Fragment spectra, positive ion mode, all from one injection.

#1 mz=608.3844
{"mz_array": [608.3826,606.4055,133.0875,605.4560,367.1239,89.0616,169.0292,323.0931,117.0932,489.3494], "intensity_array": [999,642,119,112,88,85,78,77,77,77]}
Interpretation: Fragments with one fitting formula: 117.0932 C6H13O2+, 89.0616 C4H9O2+. Eluted at 8.4 min.

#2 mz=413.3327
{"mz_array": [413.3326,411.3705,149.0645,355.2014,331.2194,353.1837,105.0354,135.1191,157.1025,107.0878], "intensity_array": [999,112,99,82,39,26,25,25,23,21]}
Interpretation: Fragments with one fitting formula: 157.1025 C12H13+, 135.1191 C10H15+, 107.0878 C8H11+. Eluted at 8.0 min.

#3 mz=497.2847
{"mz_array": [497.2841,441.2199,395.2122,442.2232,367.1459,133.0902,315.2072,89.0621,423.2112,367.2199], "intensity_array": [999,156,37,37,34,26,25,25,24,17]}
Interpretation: Mass differences fit C4H8 to 441.2199. Eluted at 7.7 min.

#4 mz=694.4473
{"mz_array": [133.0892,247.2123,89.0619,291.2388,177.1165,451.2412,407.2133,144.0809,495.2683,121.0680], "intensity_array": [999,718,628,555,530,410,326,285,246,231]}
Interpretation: Fragments with one fitting formula: 89.0619 C4H9O2+. Often a marker: 89.0619 (polyethylene glycol unit); isomers are possible. Eluted at 7.0 min.

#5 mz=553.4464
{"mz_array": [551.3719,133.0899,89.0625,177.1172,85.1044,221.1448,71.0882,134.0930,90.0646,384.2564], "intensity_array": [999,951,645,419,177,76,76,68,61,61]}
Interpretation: Tentative composition C28H61N2O8+. This ion alone may not settle the call. Some main peaks are unassigned, so the spectrum may be mixed. Eluted at 7.3 min.

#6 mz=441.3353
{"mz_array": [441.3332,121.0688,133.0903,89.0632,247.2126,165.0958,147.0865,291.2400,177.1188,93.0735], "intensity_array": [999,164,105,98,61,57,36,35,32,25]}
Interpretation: Tentative composition C24H45N2O5+. A better scan would help confirm this. Eluted at 7.2 min.

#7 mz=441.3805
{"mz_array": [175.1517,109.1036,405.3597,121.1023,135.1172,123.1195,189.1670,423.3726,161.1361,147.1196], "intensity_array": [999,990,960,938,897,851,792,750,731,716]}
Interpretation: Mass differences fit H2O to 423.3726, 2 H2O to 405.3597. Fragments with one fitting formula: 121.1023 C9H13+. Eluted at 8.4 min.

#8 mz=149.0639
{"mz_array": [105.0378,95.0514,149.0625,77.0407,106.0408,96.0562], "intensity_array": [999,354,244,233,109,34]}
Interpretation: Candidate ion formulas, none certain: C6H13O2S+ (score 0.59, explains 87%). Assuming C6H13O2S+: fragment formulas: 105.0378 C4H9OS+, 95.0514 C6H7O+, 77.0407 C6H5+. Eluted at 7.1 min.

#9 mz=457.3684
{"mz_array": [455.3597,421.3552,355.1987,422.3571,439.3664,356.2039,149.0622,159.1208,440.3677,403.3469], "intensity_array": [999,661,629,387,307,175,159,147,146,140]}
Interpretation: No confident match or formula. Eluted at 8.1 min.

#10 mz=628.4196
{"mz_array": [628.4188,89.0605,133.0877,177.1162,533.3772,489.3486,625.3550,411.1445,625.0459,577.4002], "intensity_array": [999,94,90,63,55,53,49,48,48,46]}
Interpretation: Fragments with one fitting formula: 89.0605 C4H9O2+. Often a marker: 89.0605 (polyethylene glycol unit); isomers are possible. Eluted at 8.4 min.

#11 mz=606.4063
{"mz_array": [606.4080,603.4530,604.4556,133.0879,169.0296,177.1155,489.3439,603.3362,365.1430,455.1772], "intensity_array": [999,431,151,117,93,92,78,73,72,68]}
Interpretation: Not annotated. Eluted at 8.5 min.

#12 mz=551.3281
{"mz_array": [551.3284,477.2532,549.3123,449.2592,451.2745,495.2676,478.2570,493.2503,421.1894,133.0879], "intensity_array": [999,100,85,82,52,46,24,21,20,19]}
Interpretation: Tentative composition C33H44FN2O4+. A better scan would help confirm this. Eluted at 8.4 min.

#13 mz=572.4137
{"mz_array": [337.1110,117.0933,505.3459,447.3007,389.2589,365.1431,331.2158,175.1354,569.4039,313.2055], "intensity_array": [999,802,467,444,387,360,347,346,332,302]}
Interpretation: Fragments with one fitting formula: 117.0933 C6H13O2+. Eluted at 8.2 min.

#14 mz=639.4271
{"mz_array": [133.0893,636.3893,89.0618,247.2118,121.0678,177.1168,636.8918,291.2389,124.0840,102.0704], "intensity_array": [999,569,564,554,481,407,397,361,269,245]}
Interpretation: Fragments with one fitting formula: 89.0618 C4H9O2+. Often a marker: 89.0618 (polyethylene glycol unit); isomers are possible. Eluted at 7.0 min.

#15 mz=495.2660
{"mz_array": [495.2680,441.2193,439.2021,493.3373,385.1544,442.2222,251.0394,386.1595,365.2005,329.0942], "intensity_array": [999,777,345,258,222,152,129,100,74,72], "ion": ["C30H40O4P+ precursor","C26H34O4P+","C26H32O4P+","","","","","","","C18H18O4P+"]}
Interpretation: Likely formula C30H39O4P ([M+H]+, ion C30H40O4P+). A better scan would help confirm this. Eluted at 8.1 min.
Ranked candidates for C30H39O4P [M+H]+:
  0.33 tris(4-tert-butylphenyl) phosphate, CC(C)(C)c1ccc(OP(=O)(Oc2ccc(C(C)(C)C)cc2)Oc2ccc(C(C)(C)C)cc2)cc1
  0.10 tris[4-(2-methylpropyl)phenyl] phosphate, CC(C)Cc1ccc(OP(=O)(Oc2ccc(CC(C)C)cc2)Oc2ccc(CC(C)C)cc2)cc1
  0.57 not listed

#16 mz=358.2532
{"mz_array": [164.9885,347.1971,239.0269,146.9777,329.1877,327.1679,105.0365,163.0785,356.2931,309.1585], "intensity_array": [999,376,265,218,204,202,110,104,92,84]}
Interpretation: Probably not a sample metabolite as such: calcium adduct ion, CaC17H38N2O3+. Eluted at 7.9 min.

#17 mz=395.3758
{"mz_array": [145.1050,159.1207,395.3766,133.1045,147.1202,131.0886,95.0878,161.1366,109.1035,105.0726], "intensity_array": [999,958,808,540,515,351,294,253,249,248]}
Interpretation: Fragments with one fitting formula: 109.1035 C8H13+. Eluted at 7.8 min.

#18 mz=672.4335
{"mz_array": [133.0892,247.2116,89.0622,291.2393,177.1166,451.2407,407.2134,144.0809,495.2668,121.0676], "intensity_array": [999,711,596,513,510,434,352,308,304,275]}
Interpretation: Unassigned. Eluted at 7.0 min.

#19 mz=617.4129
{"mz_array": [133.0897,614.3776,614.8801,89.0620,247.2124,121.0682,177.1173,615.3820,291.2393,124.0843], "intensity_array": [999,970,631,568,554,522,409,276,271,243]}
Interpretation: Not annotated. Eluted at 7.0 min.

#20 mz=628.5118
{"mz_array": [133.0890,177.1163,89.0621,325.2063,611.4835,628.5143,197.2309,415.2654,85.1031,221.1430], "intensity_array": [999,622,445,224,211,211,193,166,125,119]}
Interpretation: Mass differences fit NH3 to 611.4835. Fragments with one fitting formula: 85.1031 C6H13+. Eluted at 7.8 min.

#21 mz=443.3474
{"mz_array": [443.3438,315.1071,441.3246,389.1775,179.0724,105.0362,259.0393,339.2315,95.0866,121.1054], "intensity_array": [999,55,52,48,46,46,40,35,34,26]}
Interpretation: Fragments with one fitting formula: 95.0866 C7H11+. Eluted at 8.0 min.

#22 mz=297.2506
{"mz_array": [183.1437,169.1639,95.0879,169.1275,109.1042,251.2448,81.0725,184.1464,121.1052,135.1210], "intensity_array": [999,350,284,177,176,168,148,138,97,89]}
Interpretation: Mass differences fit CH2O2 to 251.2448. Eluted at 7.1 min.

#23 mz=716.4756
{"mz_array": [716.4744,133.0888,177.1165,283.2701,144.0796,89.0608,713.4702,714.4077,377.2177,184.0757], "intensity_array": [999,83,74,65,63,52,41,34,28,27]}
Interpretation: Fragments with one fitting formula: 89.0608 C4H9O2+. Often a marker: 89.0608 (polyethylene glycol unit); isomers are possible. Eluted at 8.3 min.

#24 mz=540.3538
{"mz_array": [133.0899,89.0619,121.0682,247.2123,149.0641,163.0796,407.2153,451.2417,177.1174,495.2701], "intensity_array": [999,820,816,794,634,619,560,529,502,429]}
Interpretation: Fragments with one fitting formula: 89.0619 C4H9O2+. Often a marker: 89.0619 (polyethylene glycol unit); isomers are possible. Eluted at 7.1 min.

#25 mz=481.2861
{"mz_array": [481.2861,479.2712,425.2232,133.0895,221.1216,177.1156,423.2107], "intensity_array": [999,136,126,34,30,30,30], "ion": ["C32H37N2O2+ precursor","","C28H29N2O2+","","","","C28H27N2O2+"]}
Interpretation: Tentative composition C32H37N2O2+. A better scan would help confirm this. Eluted at 8.3 min.
Ranked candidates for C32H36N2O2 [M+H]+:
  0.06 4-[4-(4-butoxyanilino)phenyl]-N-(4-butoxyphenyl)aniline, CCCCOc1ccc(Nc2ccc(-c3ccc(Nc4ccc(OCCCC)cc4)cc3)cc2)cc1
  0.05 CCCCn1c2cc3c(=O)c4c(C)cc(C)cc4n(CCCC)c3cc2c(=O)c2c(C)cc(C)cc21
  0.03 2,5,9-tributyl-12H-quinolino[2,3-b]acridine-7,14-dione, CCCCc1ccc2[nH]c3cc4c(=O)c5cc(CCCC)ccc5n(CCCC)c4cc3c(=O)c2c1
  0.86 not listed

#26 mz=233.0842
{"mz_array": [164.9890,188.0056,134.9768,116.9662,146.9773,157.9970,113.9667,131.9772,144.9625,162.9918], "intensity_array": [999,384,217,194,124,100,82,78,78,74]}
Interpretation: Reads as metal adduct ion. Eluted at 7.8 min.

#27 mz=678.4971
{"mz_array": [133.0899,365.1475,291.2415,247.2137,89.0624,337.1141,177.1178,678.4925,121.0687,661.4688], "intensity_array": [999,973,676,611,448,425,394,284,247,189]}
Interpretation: Mass differences fit NH3 to 661.4688. Eluted at 7.1 min.

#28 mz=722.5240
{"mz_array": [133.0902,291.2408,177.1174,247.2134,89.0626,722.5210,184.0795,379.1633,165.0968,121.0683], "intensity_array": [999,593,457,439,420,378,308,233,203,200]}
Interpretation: Unknown. Eluted at 7.1 min.

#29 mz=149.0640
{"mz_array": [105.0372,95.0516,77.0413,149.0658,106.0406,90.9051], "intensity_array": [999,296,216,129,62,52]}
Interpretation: Candidate ion formulas, none certain: C6H13O2S+ (score 0.38, explains 59%). Eluted at 7.6 min.

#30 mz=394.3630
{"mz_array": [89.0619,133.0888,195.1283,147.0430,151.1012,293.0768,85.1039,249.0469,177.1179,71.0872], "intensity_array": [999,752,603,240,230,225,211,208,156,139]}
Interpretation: Fragments with one fitting formula: 89.0619 C4H9O2+, 71.0872 C5H11+. Often a marker: 89.0619 (polyethylene glycol unit); isomers are possible. Eluted at 7.7 min.

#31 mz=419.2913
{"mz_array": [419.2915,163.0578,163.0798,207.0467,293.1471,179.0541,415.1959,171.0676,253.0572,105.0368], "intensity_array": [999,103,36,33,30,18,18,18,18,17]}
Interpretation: No confident match or formula. Eluted at 7.2 min.

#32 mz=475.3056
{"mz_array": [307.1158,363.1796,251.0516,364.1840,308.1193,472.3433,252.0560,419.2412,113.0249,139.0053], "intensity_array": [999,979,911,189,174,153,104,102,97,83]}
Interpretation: Likely formula C28H43O4P ([M+H]+, ion C28H44O4P+). Some main peaks are unassigned, so the spectrum may be mixed. Eluted at 8.1 min.

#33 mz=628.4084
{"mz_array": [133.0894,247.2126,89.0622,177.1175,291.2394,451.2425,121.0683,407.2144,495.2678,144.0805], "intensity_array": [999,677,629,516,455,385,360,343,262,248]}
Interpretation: Not annotated. Eluted at 7.0 min.

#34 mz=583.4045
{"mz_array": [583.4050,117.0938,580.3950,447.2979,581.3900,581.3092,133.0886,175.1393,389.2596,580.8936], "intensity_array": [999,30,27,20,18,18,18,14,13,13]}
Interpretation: No annotation. Eluted at 8.1 min.

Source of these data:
Organism: Homo sapiens
Mass spectrometer: maXis
Preparation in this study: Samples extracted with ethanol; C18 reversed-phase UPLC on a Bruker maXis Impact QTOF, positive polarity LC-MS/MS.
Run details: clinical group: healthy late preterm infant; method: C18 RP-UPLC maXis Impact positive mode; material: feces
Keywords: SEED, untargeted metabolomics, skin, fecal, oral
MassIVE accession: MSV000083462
